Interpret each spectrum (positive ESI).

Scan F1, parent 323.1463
peak 60.045 I=15
peak 69.070 I=14 = C5H9+
peak 90.977 I=18
peak 97.101 I=16 = C7H13+
peak 123.042 I=23 = C5H8NaO2+
peak 209.079 I=22 = C9H14NaO4+
peak 235.131 I=15 = C12H20NaO3+ loss of C3H4O3
peak 265.105 I=20 = C12H18NaO5+ loss of C3H6O
peak 282.315 I=13
peak 323.146 I=100 = C15H24NaO6+ (precursor)
Assignment: Ion formula probably C15H24NaO6+. (p = 0.64). Eluted at 8.2 min.

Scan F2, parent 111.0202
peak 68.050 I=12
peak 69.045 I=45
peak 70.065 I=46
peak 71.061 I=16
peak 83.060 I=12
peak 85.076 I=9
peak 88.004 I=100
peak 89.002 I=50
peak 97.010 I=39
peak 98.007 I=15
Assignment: Not annotated. Eluted at 8.2 min.

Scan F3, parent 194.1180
peak 58.066 I=20 = C3H8N+
peak 89.060 I=4
peak 110.071 I=4
peak 112.087 I=3
peak 124.087 I=14
peak 135.044 I=54 = C8H7O2+ loss of C3H9N
peak 136.087 I=8
peak 153.114 I=3
peak 176.082 I=6
peak 194.118 I=100 = C11H16NO2+ (precursor)
Assignment: Ion formula probably C11H16NO2+. (p = 0.85). Eluted at 8.3 min.
Ranked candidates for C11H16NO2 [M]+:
- (4-carboxyphenyl)methyl-trimethylazanium, C[N+](C)(C)Cc1ccc(C(=O)O)cc1 26%
- (3-carboxyphenyl)methyl-trimethylazanium, C[N+](C)(C)Cc1cccc(C(=O)O)c1 9%
- something else 65%

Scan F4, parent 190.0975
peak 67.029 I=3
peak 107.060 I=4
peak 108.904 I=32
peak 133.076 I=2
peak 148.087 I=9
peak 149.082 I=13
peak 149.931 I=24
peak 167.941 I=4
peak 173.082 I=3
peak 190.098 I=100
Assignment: Reads as inorganic or metal-containing ion. This scan alone may not settle the call. (p = 0.78). Eluted at 8.3 min.

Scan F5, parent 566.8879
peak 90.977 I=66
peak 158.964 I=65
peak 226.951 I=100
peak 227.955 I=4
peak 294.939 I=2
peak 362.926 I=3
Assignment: Reads as inorganic or metal-containing ion. (p = 0.80). Eluted at 8.3 min.

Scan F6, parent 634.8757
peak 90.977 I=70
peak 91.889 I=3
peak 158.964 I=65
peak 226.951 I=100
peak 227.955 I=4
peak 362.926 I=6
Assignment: Reads as inorganic or metal-containing ion. (p = 0.80). Eluted at 8.3 min.

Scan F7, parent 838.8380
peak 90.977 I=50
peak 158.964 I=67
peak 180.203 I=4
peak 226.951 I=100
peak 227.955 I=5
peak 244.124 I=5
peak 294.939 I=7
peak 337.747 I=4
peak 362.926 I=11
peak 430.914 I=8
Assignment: Reads as salt cluster ion (C12H12O24Na13+). This scan alone may not settle the call. (p = 0.77). Eluted at 8.3 min.

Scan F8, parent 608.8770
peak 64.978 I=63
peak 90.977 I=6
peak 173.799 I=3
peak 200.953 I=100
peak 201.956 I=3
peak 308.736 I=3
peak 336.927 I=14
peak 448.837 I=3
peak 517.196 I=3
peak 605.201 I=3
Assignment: Reads as inorganic or metal-containing ion. (p = 0.80). Eluted at 8.3 min.

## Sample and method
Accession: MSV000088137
